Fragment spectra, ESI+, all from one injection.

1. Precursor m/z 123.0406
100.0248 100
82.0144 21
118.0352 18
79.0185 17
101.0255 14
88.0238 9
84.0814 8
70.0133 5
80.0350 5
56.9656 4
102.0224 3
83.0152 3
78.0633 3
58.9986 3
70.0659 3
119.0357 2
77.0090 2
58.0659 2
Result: Probably not a sample metabolite as such: magnesium adduct ion, MgC4H7N2O+. RT = 13 s

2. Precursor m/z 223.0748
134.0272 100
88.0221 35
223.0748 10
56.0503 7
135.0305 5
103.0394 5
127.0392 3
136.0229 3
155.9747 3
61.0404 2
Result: [M+H]+ of C7H14N2O4S, probably Cystathionine, NC(CCSCC(N)C(=O)O)C(=O)O. RT = 17 s.
Chance of each structure for C7H14N2O4S [M+H]+: Cystathionine, NC(CCSCC(N)C(=O)O)C(=O)O, p=0.82; not listed, p=0.18

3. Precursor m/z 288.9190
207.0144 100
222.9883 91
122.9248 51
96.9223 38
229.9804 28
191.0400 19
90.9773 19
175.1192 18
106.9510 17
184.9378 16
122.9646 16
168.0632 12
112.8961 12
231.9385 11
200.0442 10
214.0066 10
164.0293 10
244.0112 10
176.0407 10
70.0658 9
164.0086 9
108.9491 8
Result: Likely inorganic or metal-containing ion. RT = 14 s

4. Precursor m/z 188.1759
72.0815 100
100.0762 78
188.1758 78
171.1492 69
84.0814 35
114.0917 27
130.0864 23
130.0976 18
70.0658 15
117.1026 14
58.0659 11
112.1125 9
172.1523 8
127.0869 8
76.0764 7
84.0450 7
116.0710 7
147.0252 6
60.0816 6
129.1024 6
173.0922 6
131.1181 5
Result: Neutral losses: NH3 to 171.1492. Main product ions: 171.1492 C9H19N2O+, 130.0976 C5H12N3O+, 114.0917 C6H12NO+, 100.0762 C5H10NO+, 84.0814 C5H10N+, 72.0815 C4H10N+. [M+H]+ of C9H21N3O, probably N1-Acetylspermidine, CC(=O)NCCCNCCCCN. Class: Carboximidic acids and derivatives. RT = 14 s.
Chance of each structure for C9H21N3O [M+H]+: N1-Acetylspermidine, CC(=O)NCCCNCCCCN, p=0.78; N8-Acetylspermidine, CC(=O)NCCCCNCCCN, p=0.03; not listed, p=0.19

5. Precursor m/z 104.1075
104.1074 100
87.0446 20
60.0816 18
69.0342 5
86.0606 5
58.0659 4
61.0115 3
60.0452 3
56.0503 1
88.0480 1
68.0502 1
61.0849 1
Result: Neutral losses: C2H6O to 58.0659. Fragments: 60.0816 C3H10N+, 58.0659 C3H8N+. Ion formula C5H14NO+; adduct and structure open. RT = 16 s

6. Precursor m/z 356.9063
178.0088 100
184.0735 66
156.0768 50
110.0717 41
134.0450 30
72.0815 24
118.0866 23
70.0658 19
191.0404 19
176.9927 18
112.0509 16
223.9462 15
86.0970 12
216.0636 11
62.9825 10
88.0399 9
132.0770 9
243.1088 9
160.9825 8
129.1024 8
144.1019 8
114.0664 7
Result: Likely inorganic or metal-containing ion. This scan alone may not settle the call. RT = 15 s

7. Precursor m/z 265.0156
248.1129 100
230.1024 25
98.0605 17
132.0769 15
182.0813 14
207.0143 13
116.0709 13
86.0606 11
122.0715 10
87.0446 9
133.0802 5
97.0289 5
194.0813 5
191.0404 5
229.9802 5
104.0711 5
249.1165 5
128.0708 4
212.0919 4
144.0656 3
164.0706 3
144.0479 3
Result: By mass alone: 97.0289 C5H5O2+. RT = 14 s

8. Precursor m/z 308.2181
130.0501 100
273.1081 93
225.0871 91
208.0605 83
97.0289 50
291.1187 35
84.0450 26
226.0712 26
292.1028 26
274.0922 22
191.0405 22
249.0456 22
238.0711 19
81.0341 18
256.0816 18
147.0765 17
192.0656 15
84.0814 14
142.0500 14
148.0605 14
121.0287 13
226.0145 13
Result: Ion formula probably C13H30N3O5+. This spectrum alone may not be enough to confirm it. Some main peaks are unassigned, so the spectrum may be mixed. RT = 14 s

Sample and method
Species: Homo sapiens
Instrument: Q Exactive
Study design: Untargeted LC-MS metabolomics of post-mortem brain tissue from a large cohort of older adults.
This injection: material: brain tissue
Data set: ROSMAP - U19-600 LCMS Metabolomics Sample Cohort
